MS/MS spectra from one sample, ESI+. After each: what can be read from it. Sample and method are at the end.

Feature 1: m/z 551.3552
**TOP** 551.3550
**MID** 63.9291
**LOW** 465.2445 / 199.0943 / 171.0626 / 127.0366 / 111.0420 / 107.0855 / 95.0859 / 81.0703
Small ions: 107.0855 C8H11+, 95.0859 C7H11+, 81.0703 C6H9+. Observed at 6.5 min.

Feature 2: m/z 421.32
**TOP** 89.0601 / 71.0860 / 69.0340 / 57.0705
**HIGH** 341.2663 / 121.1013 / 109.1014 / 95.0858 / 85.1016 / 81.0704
Small ions: 109.1014 C8H13+, 95.0858 C7H11+, 89.0601 C4H9O2+, 85.1016 C6H13+, 81.0704 C6H9+, 71.0860 C5H11+, 69.0340 C4H5O+. Observed at 6.7 min.

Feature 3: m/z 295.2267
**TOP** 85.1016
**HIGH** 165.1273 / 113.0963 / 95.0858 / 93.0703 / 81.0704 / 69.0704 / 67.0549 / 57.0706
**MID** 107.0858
Small ions: 165.1273 C11H17O+, 113.0963 C7H13O+, 107.0858 C8H11+, 95.0858 C7H11+, 93.0703 C7H9+, 85.1016 C6H13+, 81.0704 C6H9+, 69.0704 C5H9+. Observed at 7.0 min.

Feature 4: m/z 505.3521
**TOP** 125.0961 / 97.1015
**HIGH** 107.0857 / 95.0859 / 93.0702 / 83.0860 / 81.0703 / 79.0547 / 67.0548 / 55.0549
Small ions: 125.0961 C8H13O+, 107.0857 C8H11+, 97.1015 C7H13+, 95.0859 C7H11+, 93.0702 C7H9+, 83.0860 C6H11+, 81.0703 C6H9+, 79.0547 C6H7+, 67.0548 C5H7+. Observed at 7.2 min.

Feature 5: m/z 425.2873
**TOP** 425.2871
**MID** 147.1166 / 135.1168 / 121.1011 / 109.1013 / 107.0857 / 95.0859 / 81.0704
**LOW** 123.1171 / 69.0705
Small ions: 147.1166 C11H15+, 123.1171 C9H15+, 109.1013 C8H13+, 107.0857 C8H11+, 95.0859 C7H11+, 81.0704 C6H9+. Observed at 7.3 min.

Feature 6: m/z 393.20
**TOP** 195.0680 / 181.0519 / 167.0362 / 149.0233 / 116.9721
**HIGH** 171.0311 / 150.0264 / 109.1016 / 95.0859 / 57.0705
Small ions: 149.0233 C8H5O3+, 109.1016 C8H13+, 95.0859 C7H11+. Observed at 7.5 min.

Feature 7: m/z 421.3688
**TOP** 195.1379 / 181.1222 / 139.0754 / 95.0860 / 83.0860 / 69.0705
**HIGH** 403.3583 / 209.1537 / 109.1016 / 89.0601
Small ions: 109.1016 C8H13+, 95.0860 C7H11+, 89.0601 C4H9O2+, 83.0860 C6H11+. Observed at 7.6 min.

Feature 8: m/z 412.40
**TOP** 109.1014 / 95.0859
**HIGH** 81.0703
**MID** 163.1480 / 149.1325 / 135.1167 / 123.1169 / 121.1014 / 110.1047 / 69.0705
Small ions: 163.1480 C12H19+, 149.1325 C11H17+, 123.1169 C9H15+, 109.1014 C8H13+, 95.0859 C7H11+, 81.0703 C6H9+, 69.0705 C5H9+. Observed at 10.5 min.

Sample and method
Source: Euphorbiaceae
Mass spectrometer: Q-Exactive Plus
Preparation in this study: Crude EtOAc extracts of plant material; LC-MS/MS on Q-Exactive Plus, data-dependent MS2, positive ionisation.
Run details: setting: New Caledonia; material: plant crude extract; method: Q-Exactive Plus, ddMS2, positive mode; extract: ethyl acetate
Dataset: New Caledonian Euphorbiaceae part2
